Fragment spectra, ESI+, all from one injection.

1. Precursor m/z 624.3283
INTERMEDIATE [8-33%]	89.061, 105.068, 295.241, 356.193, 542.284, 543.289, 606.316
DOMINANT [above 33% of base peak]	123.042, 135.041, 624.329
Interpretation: Losses from the precursor: H2O to 606.316. Eluted at 12.4 min.

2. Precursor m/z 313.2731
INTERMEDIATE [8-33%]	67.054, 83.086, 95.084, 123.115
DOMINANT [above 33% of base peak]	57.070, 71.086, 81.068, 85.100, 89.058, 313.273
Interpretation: The ion is C19H37O3+. A better scan would help confirm this. Estimated probability 0.97. Eluted at 12.6 min.
Peak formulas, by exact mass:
- 57.070 C4H9+
- 67.054 C5H7+
- 71.086 C5H11+
- 83.086 C6H11+
- 313.273 C19H37O3+ precursor

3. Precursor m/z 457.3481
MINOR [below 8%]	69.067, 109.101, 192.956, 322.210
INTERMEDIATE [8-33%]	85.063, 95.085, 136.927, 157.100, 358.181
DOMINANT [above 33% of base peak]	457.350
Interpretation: The ion is C24H50NaO6+. This ion alone may not settle the call. Eluted at 12.8 min.

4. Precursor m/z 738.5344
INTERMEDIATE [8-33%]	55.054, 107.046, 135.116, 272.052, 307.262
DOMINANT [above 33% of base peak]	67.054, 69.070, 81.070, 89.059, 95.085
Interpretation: Fragments with one fitting formula: 135.116 C10H15+, 95.085 C7H11+, 89.059 C4H9O2+, 81.070 C6H9+, 69.070 C5H9+, 67.054 C5H7+, 55.054 C4H7+. Commonly read as 89.059 (polyethylene glycol unit), though other structures fit. Eluted at 12.5 min.

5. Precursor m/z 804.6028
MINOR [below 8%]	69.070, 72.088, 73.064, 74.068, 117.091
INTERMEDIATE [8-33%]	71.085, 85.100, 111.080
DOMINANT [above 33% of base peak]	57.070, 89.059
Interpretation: C40H86NO14+; most likely C40H82O14 as [M+NH4]+. No structure assigned. Class: Organooxygen compounds. Estimated probability 0.88. Eluted at 12.2 min.
Peak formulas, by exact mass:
- 57.070 C4H9+
- 69.070 C5H9+
- 71.085 C5H11+
- 73.064 C4H9O+
- 85.100 C6H13+
- 89.059 C4H9O2+
- 111.080 C7H11O+
- 117.091 C6H13O2+
Structure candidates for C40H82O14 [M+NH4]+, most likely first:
- 30% CCCCCCCCCCCCCCOCCOCCOCCOCCOCCOCCOCCOCCOCCOCCOCCOCCOCCO
- 70% other

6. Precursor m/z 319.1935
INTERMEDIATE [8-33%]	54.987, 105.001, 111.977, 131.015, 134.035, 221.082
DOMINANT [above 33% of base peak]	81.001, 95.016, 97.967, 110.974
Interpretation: Candidate ion formulas, none certain: C16H31O4S+ 0.17. Eluted at 13.0 min.

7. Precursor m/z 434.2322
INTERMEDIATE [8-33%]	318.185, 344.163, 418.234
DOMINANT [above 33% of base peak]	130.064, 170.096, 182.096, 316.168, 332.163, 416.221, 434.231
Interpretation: C27H32NO4+; most likely C27H31NO4 as [M+H]+. No structure assigned. Estimated probability 0.83. Eluted at 12.2 min.
Peak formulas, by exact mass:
- 130.064 C9H8N+
- 170.096 C12H12N+
- 182.096 C13H12N+
- 316.168 C22H22NO+ (C5H10O3 lost)
- 318.185 C22H24NO+ (C5H8O3 lost)
- 332.163 C22H22NO2+ (C5H10O2 lost)
- 344.163 C23H22NO2+ (C4H10O2 lost)
- 416.221 C27H30NO3+ (H2O lost)
- 434.231 C27H32NO4+ precursor
Structure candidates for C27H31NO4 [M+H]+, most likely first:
- 19% CC1(C)OC23CCC4(C)C(O)(CCC5Cc6c([nH]c7ccccc67)C54C)C2=CC(=O)C1O3
- 3% CC(C)(O)C1OC2CCC3(C)C4(OC4CC4Cc5c([nH]c6ccccc56)C43C)C2=CC1=O (in silico)
- 78% other

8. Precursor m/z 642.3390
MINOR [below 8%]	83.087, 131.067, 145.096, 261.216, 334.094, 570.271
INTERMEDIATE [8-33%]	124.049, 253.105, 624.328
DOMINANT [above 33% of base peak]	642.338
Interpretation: Losses from the precursor: H2O to 624.328. Fragments with one fitting formula: 145.096 C6H13N2O2+. Candidate ion formulas, none certain: C34H48N3O9+ 0.10. Eluted at 12.3 min.

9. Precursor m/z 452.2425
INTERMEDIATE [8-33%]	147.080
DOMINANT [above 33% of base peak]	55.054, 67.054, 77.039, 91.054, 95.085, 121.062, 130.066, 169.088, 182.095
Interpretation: Ion formula probably C27H34NO5+. A better scan would help confirm this. Estimated probability 0.79. Eluted at 12.3 min.
Peak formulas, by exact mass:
- 55.054 C4H7+
- 67.054 C5H7+
- 77.039 C6H5+
- 91.054 C7H7+
- 95.085 C7H11+
- 130.066 C9H8N+
- 147.080 C10H11O+
- 169.088 C12H11N+•

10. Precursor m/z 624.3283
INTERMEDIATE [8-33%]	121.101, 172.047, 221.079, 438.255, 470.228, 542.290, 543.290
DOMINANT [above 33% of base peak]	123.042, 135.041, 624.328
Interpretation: Fragments with one fitting formula: 121.101 C9H13+. Eluted at 12.8 min.

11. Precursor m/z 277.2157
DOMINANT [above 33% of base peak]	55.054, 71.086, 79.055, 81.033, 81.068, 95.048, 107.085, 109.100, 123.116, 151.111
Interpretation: The ion is C18H29O2+. Estimated probability 0.99. Eluted at 12.1 min.
Peak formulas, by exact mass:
- 55.054 C4H7+
- 71.086 C5H11+
- 81.033 C5H5O+ (C13H24O lost)
- 107.085 C8H11+ (C10H18O2 lost)
- 109.100 C8H13+ (C10H16O2 lost)
- 123.116 C9H15+ (C9H14O2 lost)
- 151.111 C10H15O+ (C8H14O lost)

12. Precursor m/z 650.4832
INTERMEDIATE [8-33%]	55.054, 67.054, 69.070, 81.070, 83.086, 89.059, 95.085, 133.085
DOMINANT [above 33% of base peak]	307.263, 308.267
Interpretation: C34H68NO10+; most likely C34H64O10 as [M+NH4]+. No structure assigned. A better scan would help confirm this. Estimated probability 0.75. Eluted at 12.7 min.
Peak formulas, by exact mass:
- 55.054 C4H7+
- 67.054 C5H7+
- 69.070 C5H9+
- 81.070 C6H9+
- 83.086 C6H11+
- 95.085 C7H11+
- 307.263 C20H35O2+
Structure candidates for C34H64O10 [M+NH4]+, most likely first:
- 14% CCCCCC=CCC=CCCCCCCCC(=O)OCCOCCOCCOCCOCCOCCOCCOCCO (in silico)
- 86% other

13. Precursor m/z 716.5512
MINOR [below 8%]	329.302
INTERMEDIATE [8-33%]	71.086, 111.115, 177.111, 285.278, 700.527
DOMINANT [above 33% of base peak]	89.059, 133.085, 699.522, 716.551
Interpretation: C36H78NO12+; most likely C36H74O12 as [M+NH4]+. No structure assigned. Estimated probability 0.74. Eluted at 12.4 min.
Peak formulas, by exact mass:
- 71.086 C5H11+
- 89.059 C4H9O2+
- 133.085 C6H13O3+
- 177.111 C8H17O4+
- 285.278 C18H37O2+
- 699.522 C36H75O12+ (NH3 lost)
- 716.551 C36H78NO12+ precursor
Structure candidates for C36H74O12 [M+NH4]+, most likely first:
- 15% CCCCCCCCCCCCCCOCCOCCOCCOCCOCCOCCOCCOCCOCCOCCOCCO
- 85% other

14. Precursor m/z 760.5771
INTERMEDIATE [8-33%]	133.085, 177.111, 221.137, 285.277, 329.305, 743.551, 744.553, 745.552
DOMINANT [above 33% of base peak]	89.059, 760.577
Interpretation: C38H82NO13+; most likely C38H78O13 as [M+NH4]+. No structure assigned. Estimated probability 0.74. Eluted at 12.3 min.
Peak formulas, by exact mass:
- 89.059 C4H9O2+
- 177.111 C8H17O4+
- 221.137 C10H21O5+
- 285.277 C18H37O2+
- 329.305 C20H41O3+
- 743.551 C38H79O13+ (NH3 lost)
- 760.577 C38H82NO13+ precursor
Structure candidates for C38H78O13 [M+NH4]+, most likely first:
- 29% CCCCCCCCCCCCCCOCCOCCOCCOCCOCCOCCOCCOCCOCCOCCOCCOCCO
- 71% other

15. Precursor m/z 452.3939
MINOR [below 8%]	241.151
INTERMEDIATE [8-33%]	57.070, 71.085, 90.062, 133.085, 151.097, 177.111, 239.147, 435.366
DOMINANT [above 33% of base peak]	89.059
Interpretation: [M+NH4]+ of C24H50O6; a weak lead is CCCCCCCCCCCCCCOCCOCCOCCOCCOCCO or something close to it. Estimated probability 0.64. Eluted at 12.8 min.
Peak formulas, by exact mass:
- 57.070 C4H9+
- 71.085 C5H11+
- 151.097 C6H15O4+
- 239.147 C10H23O6+
- 435.366 C24H51O6+ (NH3 lost)
Structure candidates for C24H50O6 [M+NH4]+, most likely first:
- 64% CCCCCCCCCCCCCCOCCOCCOCCOCCOCCO
- 36% other

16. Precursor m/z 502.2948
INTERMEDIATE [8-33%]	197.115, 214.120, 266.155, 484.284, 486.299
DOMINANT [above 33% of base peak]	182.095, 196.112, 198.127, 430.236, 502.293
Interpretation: Ion formula probably C32H40NO4+. Estimated probability 0.59. Eluted at 12.0 min.
Peak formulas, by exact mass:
- 182.095 C13H12N+
- 196.112 C14H14N+
- 198.127 C14H16N+
- 266.155 C18H20NO+
- 430.236 C28H32NO3+ (C4H8O lost)
- 484.284 C32H38NO3+ (H2O lost)
- 502.293 C32H40NO4+ precursor

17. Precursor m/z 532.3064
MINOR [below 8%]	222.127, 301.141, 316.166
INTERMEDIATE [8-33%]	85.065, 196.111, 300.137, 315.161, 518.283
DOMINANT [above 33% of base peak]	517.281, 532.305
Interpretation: Candidate ion formulas, none certain: C33H42NO5+ 0.17. Eluted at 12.1 min.

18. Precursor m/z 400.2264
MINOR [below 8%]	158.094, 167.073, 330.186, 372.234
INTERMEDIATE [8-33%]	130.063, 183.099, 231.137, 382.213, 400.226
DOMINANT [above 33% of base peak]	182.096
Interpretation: Ion formula probably C27H30NO2+. Estimated probability 0.58. Eluted at 12.0 min.
Peak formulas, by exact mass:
- 182.096 C13H12N+
- 231.137 C15H19O2+ (C12H11N lost)
- 330.186 C23H24NO+ (C4H6O lost)
- 400.226 C27H30NO2+ precursor

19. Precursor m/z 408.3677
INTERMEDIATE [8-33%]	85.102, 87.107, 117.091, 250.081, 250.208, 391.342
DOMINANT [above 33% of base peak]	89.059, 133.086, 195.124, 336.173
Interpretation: C22H50NO5+; most likely C22H46O5 as [M+NH4]+. No structure assigned. Eluted at 12.9 min.

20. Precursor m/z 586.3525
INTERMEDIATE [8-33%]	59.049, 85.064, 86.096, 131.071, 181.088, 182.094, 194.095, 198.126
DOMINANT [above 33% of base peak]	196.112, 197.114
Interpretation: Fragments with one fitting formula: 131.071 C6H11O3+, 86.096 C5H12N+, 59.049 C3H7O+. Eluted at 12.0 min.

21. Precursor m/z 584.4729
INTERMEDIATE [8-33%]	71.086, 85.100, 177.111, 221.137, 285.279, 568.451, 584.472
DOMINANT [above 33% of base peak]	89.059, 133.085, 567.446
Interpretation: [M+NH4]+ of C30H62O9; a weak lead is CCCCCCCCCCCCCCOCCOCCOCCOCCOCCOCCOCCOCCO or something close to it. Estimated probability 0.61. Eluted at 12.6 min.
Peak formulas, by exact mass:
- 71.086 C5H11+
- 85.100 C6H13+
- 89.059 C4H9O2+
- 133.085 C6H13O3+
- 177.111 C8H17O4+
- 221.137 C10H21O5+
- 285.279 C18H37O2+
- 567.446 C30H63O9+ (NH3 lost)
- 584.472 C30H66NO9+ precursor
Structure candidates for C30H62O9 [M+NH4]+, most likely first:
- 61% CCCCCCCCCCCCCCOCCOCCOCCOCCOCCOCCOCCOCCO
- 39% other

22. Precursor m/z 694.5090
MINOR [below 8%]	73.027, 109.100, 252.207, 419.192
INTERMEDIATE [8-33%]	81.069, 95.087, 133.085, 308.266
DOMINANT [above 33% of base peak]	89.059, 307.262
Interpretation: C36H72NO11+; most likely C36H68O11 as [M+NH4]+. No structure assigned. A better scan would help confirm this. Estimated probability 0.79. Eluted at 12.6 min.
Peak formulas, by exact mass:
- 73.027 C3H5O2+
- 81.069 C6H9+
- 89.059 C4H9O2+
- 133.085 C6H13O3+
- 307.262 C20H35O2+
Structure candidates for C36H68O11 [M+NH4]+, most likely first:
- 14% CCCCCC=CCC=CCCCCCCCC(=O)OCCOCCOCCOCCOCCOCCOCCOCCOCCO (in silico)
- 86% other

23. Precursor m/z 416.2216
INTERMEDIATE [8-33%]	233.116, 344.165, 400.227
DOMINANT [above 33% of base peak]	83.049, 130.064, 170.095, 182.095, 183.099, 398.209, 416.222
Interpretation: Ion formula probably C27H30NO3+. Estimated probability 0.59. Eluted at 12.1 min.
Peak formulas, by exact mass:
- 83.049 C5H7O+
- 130.064 C9H8N+
- 170.095 C12H12N+
- 182.095 C13H12N+
- 233.116 C14H17O3+ (C13H13N lost)
- 344.165 C23H22NO2+ (C4H8O lost)
- 398.209 C27H28NO2+ (H2O lost)
- 416.222 C27H30NO3+ precursor
Structure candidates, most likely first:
- 19% CC1(C)OC23CCC4(C)C(O)(CCC5Cc6c([nH]c7ccccc67)C54C)C2=CC(=O)C1O3 as [M+H-H2O]+
- 7% Paspalinine-13-ene, CC1(C)OC23CCC4(C)C(=CCC5Cc6c([nH]c7ccccc67)C54C)C2=CC(=O)C1O3 as [M+H]+
- 74% other

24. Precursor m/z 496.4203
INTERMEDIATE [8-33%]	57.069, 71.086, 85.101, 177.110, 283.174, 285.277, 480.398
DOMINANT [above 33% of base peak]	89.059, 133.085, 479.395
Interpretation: [M+NH4]+ of C26H54O7; a weak lead is 3,6,9,12,15,18-Hexaoxadotriacontan-1-ol, CCCCCCCCCCCCCCOCCOCCOCCOCCOCCOCCO or something close to it. Class: Organooxygen compounds. Estimated probability 0.55. Eluted at 12.7 min.
Peak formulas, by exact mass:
- 57.069 C4H9+
- 71.086 C5H11+
- 85.101 C6H13+
- 283.174 C12H27O7+
- 479.395 C26H55O7+ (NH3 lost)
Structure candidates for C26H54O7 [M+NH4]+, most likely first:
- 55% 3,6,9,12,15,18-Hexaoxadotriacontan-1-ol, CCCCCCCCCCCCCCOCCOCCOCCOCCOCCOCCO
- 45% other

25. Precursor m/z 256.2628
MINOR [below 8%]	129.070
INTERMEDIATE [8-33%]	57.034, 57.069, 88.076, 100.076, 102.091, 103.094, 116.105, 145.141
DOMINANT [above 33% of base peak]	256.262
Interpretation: C16H34NO+; most likely C16H33NO as [M+H]+. No structure assigned. Estimated probability 0.83. Eluted at 12.1 min.
Peak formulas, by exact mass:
- 57.034 C3H5O+ (C13H29N lost)
- 57.069 C4H9+ (C12H25NO lost)
- 88.076 C4H10NO+ (C12H24 lost)
- 100.076 C5H10NO+ (C11H24 lost)
- 102.091 C5H12NO+ (C11H22 lost)
- 256.262 C16H34NO+ precursor
Structure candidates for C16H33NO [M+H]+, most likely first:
- 11% Palmitamide, CCCCCCCCCCCCCCCC(N)=O
- 89% other

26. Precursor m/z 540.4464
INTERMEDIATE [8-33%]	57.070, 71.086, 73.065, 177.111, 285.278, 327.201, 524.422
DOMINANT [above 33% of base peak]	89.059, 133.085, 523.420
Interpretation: [M+NH4]+ of C28H58O8; a weak lead is CCCCCCCCCCCCCCOCCOCCOCCOCCOCCOCCOCCO or something close to it. Class: Organooxygen compounds. Estimated probability 0.51. Eluted at 12.6 min.
Peak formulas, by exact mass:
- 57.070 C4H9+
- 71.086 C5H11+
- 73.065 C4H9O+
- 285.278 C18H37O2+
- 327.201 C14H31O8+
- 523.420 C28H59O8+ (NH3 lost)
Structure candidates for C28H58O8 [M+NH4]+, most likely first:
- 51% CCCCCCCCCCCCCCOCCOCCOCCOCCOCCOCCOCCO
- 49% other

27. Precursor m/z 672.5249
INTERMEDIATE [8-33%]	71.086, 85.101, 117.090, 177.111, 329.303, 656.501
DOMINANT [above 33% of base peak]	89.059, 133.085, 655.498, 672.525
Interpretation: [M+NH4]+ of C34H70O11; a weak lead is CCCCCCCCCCCCCCOCCOCCOCCOCCOCCOCCOCCOCCOCCOCCO or something close to it. Class: Organooxygen compounds. Estimated probability 0.51. Eluted at 12.4 min.
Peak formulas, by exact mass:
- 71.086 C5H11+
- 85.101 C6H13+
- 89.059 C4H9O2+
- 117.090 C6H13O2+
- 133.085 C6H13O3+
- 177.111 C8H17O4+
- 329.303 C20H41O3+
- 655.498 C34H71O11+ (NH3 lost)
- 672.525 C34H74NO11+ precursor
Structure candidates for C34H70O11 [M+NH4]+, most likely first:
- 38% CCCCCCCCCCCCCCOCCOCCOCCOCCOCCOCCOCCOCCOCCOCCO
- 17% CCCCCCCOCCOCCOCCOCCOCCOCCOCCOCCOCCOCCOCCCCCCC
- 6% CCCCCCCCOCCOCCOCCOCCOCCOCCOCCOCCOCCOCCOCCCCCC
- 39% other

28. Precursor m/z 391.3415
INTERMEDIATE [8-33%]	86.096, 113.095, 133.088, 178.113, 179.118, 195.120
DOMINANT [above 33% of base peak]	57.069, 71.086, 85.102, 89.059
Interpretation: Fragments with one fitting formula: 89.059 C4H9O2+, 86.096 C5H12N+, 85.102 C6H13+, 71.086 C5H11+, 57.069 C4H9+. Commonly read as 89.059 (polyethylene glycol unit), 86.096 (leucine or isoleucine immonium), though other structures fit. Eluted at 12.9 min.

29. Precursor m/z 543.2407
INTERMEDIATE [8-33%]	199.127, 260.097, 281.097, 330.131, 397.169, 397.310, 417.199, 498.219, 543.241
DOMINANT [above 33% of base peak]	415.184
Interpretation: Losses from the precursor: CH3NO to 498.219. Eluted at 12.9 min.

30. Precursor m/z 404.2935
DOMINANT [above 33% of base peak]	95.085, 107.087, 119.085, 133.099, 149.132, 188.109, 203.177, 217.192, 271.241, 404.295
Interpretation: Fragments with one fitting formula: 149.132 C11H17+, 119.085 C9H11+, 95.085 C7H11+. Eluted at 12.4 min.

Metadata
Organisms in the study include: Tolypocladium inflatum, Tolypocladium geodes, Tolypocladium cylindrosporum, Tolypocladium tundrense
Mass spectrometer: 6545 Q-TOF LC/MS
Preparation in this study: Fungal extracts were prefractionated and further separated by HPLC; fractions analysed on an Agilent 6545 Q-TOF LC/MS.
Title: Dataset Creation from GNPS Molcular Networking
Accession: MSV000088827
